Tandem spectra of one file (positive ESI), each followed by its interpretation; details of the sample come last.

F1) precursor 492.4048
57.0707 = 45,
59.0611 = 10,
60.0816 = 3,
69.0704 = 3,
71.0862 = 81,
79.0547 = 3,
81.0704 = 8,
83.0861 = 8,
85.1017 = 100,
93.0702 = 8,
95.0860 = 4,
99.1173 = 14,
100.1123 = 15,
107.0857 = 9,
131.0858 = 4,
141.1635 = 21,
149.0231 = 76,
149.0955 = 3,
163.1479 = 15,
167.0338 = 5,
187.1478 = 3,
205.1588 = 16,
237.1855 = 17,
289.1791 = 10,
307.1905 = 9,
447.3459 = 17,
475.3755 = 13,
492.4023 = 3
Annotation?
Likely formula C30H50O4 ([M+NH4]+, ion C30H54NO4+). Elutes at 9.3 min.
Structure candidates for C30H50O4 [M+NH4]+, most likely first: Diundecyl phthalate, CCCCCCCCCCCOC(=O)c1ccccc1C(=O)OCCCCCCCCCCC, p=10%; not listed, p=90%
Fragment ions: 492.4023 = precursor; 307.1905 = C18H27O4+ (C12H27N lost); 237.1855 = C15H25O2+; 205.1588 = C14H21O+; 167.0338 = C8H7O4+; 163.1479 = C12H19+; 149.0231 = C8H5O3+; 141.1635 = C10H21+; 107.0857 = C8H11+; 99.1173 = C7H15+; 95.0860 = C7H11+; 93.0702 = C7H9+; 85.1017 = C6H13+; 83.0861 = C6H11+; 81.0704 = C6H9+; 71.0862 = C5H11+; 57.0707 = C4H9+

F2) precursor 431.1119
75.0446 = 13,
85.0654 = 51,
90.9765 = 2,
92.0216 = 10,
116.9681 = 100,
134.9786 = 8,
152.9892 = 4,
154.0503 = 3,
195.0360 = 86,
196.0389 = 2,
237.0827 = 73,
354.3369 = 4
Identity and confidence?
Small ions: 85.0654 C5H9O+, 75.0446 C3H7O2+. Elutes at 9.3 min.

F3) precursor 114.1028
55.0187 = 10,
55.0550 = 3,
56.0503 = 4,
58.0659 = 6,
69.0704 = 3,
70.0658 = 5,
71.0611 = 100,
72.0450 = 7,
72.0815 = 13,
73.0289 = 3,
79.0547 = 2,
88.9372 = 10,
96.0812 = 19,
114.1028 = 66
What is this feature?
Likely formula C5H11N3 ([M+H]+, ion C5H12N3+). Elutes at 9.3 min.
Fragment ions: 114.1028 = precursor; 72.0815 = C4H10N+ (CH2N2 lost); 71.0611 = C3H7N2+ (C2H5N lost); 70.0658 = C4H8N+ (CH4N2 lost); 58.0659 = C3H8N+ (C2H4N2 lost)

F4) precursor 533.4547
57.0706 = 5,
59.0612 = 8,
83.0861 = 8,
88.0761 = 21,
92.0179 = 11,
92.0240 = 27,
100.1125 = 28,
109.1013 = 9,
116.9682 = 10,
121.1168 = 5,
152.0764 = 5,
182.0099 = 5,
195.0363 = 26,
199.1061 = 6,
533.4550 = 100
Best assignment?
Ion formula C32H62NaO4+; adduct and structure open. Another ion of the same compound would help confirm this. Elutes at 9.3 min.

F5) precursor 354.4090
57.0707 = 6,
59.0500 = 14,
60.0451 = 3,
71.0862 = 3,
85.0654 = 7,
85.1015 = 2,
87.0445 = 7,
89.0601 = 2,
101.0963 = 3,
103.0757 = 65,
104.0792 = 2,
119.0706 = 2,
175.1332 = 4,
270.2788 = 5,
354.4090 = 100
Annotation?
Small ions: 103.0757 C5H11O2+, 87.0445 C4H7O2+, 85.0654 C5H9O+, 71.0862 C5H11+. Elutes at 9.4 min.

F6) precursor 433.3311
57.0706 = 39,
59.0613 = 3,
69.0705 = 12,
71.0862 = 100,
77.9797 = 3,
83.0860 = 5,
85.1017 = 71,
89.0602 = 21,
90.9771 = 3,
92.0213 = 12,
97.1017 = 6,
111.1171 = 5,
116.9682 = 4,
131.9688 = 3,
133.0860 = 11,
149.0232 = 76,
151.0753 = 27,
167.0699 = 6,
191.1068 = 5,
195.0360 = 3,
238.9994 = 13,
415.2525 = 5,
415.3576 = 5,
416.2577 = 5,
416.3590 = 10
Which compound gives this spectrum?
Likely formula C27H44O4 ([M+H]+, ion C27H45O4+). Likely class: Benzene and substituted derivatives. Elutes at 9.4 min.
Structure candidates for C27H44O4 [M+H]+, most likely first: CC(C)CCCCCCCOC(=O)c1ccccc1C(=O)OCCCCCCC(C)C, p=14%; 2-O-decyl 1-O-nonyl benzene-1,2-dicarboxylate, CCCCCCCCCCOC(=O)c1ccccc1C(=O)OCCCCCCCCC, p=9%; not listed, p=77%
Fragment ions: 191.1068 = C12H15O2+; 167.0699 = C9H11O3+; 151.0753 = C9H11O2+; 149.0232 = C8H5O3+; 111.1171 = C8H15+; 97.1017 = C7H13+; 85.1017 = C6H13+; 83.0860 = C6H11+; 71.0862 = C5H11+; 69.0705 = C5H9+; 57.0706 = C4H9+

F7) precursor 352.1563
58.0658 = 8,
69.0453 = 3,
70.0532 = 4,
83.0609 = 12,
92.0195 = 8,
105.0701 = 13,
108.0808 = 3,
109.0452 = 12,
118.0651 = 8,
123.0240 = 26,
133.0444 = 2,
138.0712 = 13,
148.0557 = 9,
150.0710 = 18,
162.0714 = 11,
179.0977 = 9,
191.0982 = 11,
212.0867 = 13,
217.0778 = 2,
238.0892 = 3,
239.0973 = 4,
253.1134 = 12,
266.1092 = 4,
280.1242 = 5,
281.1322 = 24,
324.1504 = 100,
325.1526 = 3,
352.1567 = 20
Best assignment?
Small ions: 118.0651 C8H8N+, 105.0701 C8H9+, 83.0609 C4H7N2+, 58.0658 C3H8N+. Elutes at 9.4 min.

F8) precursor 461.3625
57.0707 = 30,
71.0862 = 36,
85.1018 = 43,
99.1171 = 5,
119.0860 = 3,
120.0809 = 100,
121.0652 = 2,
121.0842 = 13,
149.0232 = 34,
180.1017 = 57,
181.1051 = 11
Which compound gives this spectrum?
Small ions: 120.0809 C8H10N+, 85.1018 C6H13+, 71.0862 C5H11+. Often a marker: 120.0809 (phenylalanine immonium); isomers are possible. Elutes at 9.4 min.

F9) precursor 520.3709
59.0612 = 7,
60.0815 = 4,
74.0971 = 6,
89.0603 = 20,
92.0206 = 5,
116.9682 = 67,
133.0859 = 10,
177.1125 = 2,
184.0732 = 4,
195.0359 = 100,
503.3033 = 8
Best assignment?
Small ions: 133.0859 C6H13O3+, 89.0603 C4H9O2+, 74.0971 C4H12N+. Often a marker: 89.0603 (polyethylene glycol unit); isomers are possible. Elutes at 9.4 min.

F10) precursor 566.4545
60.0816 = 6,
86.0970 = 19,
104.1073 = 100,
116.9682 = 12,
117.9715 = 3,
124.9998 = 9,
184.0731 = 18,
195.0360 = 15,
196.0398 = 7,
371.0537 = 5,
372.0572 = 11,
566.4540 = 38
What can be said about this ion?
Probably LPC O-22:0, C30H64NO6P, as [M+H]+. Elutes at 9.4 min.
Fragment ions: 566.4540 = precursor; 184.0731 = C5H15NO4P+; 124.9998 = C2H6O4P+; 104.1073 = C5H14NO+; 86.0970 = C5H12N+; 60.0816 = C3H10N+

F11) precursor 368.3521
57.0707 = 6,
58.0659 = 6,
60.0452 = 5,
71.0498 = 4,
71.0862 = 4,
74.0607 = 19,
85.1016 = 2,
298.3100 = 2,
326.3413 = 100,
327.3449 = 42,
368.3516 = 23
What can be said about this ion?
Ion formula C23H46NO2+; adduct and structure open. Elutes at 9.4 min.

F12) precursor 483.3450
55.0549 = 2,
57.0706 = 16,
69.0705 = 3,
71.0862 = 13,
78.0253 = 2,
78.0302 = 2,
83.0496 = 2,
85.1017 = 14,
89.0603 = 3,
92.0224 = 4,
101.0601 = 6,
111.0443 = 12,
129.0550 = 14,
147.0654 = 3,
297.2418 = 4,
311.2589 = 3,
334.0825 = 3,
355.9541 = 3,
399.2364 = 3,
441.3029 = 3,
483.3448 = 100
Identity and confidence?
[M+Na]+ of C29H48O4; a weak lead is 2-O-(8-methylnonyl) 1-O-undecyl benzene-1,2-dicarboxylate, CCCCCCCCCCCOC(=O)c1ccccc1C(=O)OCCCCCCCC(C)C or something close to it. Likely class: Benzene and substituted derivatives. Another ion of the same compound would help confirm this. Elutes at 9.5 min.
Fragment ions: 483.3448 = precursor; 311.2589 = C19H35O3+ (C10H13NaO lost); 297.2418 = C16H34NaO3+ (C13H14O lost); 147.0654 = C6H11O4+; 129.0550 = C6H9O3+; 111.0443 = C6H7O2+; 101.0601 = C5H9O2+; 85.1017 = C6H13+; 83.0496 = C5H7O+; 71.0862 = C5H11+; 69.0705 = C5H9+; 57.0706 = C4H9+; 55.0549 = C4H7+

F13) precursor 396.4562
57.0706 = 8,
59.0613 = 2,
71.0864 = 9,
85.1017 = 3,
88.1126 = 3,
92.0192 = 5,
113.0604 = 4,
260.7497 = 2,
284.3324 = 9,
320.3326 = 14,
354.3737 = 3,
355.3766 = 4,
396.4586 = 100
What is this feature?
Tentative composition C27H58N+. A better scan would help confirm this. Elutes at 9.5 min.

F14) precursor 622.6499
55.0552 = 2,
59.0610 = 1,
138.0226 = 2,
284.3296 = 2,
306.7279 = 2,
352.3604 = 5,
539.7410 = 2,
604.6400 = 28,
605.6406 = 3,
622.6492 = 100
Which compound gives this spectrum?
Tentative composition C41H84NO2+. A better scan would help confirm this. Elutes at 9.5 min.
Fragment ions: 622.6492 = precursor; 604.6400 = C41H82NO+ (H2O lost); 55.0552 = C4H7+

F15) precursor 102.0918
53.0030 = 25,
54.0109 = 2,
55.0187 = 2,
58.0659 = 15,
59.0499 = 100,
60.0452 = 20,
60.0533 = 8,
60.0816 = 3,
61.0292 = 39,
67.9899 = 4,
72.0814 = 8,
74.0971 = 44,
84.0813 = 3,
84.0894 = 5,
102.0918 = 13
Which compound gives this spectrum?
Tentative composition C5H12NO+. Elutes at 9.5 min.
Fragment ions: 102.0918 = precursor; 74.0971 = C4H12N+ (CO lost); 72.0814 = C4H10N+ (CH2O lost); 60.0452 = C2H6NO+ (C3H6 lost); 59.0499 = C3H7O+ (C2H5N lost); 58.0659 = C3H8N+ (C2H4O lost)

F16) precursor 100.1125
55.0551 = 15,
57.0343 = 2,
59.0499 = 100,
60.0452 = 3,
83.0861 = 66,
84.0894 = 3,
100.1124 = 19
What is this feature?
Ion formula C6H14N+; adduct and structure open. Some main peaks are unassigned, so the spectrum may be mixed. Elutes at 9.5 min.

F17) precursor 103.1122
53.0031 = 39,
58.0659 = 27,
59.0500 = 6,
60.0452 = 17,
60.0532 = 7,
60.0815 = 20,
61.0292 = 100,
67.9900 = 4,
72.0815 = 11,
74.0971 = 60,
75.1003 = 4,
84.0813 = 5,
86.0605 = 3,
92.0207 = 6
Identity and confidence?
Small ions: 74.0971 C4H12N+, 72.0815 C4H10N+. Elutes at 9.5 min.

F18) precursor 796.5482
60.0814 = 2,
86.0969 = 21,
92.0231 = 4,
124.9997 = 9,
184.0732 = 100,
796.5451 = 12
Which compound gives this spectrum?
Tentative composition C42H80NNaO9P+. Likely class: Glycerophospholipids. Another ion of the same compound would help confirm this. Elutes at 9.5 min.
Fragment ions: 796.5451 = precursor; 86.0969 = C5H12N+

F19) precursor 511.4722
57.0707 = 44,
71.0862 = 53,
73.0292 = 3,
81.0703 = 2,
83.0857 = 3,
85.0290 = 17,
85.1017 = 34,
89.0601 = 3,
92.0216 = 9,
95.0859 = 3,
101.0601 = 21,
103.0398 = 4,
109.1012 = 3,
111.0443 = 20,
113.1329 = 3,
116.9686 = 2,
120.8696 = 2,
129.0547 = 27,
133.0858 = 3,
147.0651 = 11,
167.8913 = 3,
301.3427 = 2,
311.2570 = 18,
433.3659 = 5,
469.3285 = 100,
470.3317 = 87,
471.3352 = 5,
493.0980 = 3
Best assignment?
Ion formula C32H63O4+; adduct and structure open. Likely class: Fatty Acyls. Elutes at 9.5 min.
Fragment ions: 147.0651 = C6H11O4+; 129.0547 = C6H9O3+; 111.0443 = C6H7O2+; 101.0601 = C5H9O2+; 85.1017 = C6H13+; 85.0290 = C4H5O2+; 71.0862 = C5H11+; 57.0707 = C4H9+

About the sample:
Organism: Homo sapiens
MS platform: Q-Exactive MS
Study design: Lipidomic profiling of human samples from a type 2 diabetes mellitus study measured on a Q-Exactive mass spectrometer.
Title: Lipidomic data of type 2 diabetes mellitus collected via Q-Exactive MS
Tags: metabolomics
